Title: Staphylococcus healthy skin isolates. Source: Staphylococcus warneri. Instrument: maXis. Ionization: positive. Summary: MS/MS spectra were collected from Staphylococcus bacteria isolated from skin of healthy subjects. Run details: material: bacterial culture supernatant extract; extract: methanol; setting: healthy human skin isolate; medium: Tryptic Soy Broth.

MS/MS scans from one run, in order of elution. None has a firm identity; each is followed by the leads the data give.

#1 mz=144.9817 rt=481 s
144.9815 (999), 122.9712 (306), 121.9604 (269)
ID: The ion is C5H2N2NaS+. A better scan would help confirm this.

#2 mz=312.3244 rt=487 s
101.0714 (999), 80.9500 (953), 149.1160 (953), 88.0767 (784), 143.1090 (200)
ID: Small ions: 101.0714 C4H9N2O+, 88.0767 C4H10NO+.

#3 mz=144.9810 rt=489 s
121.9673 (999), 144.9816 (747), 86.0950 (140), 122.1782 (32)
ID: Best ion formula, uncertain: C5H2N2NaS+. A better scan would help confirm this. Some main peaks are unassigned, so the spectrum may be mixed.
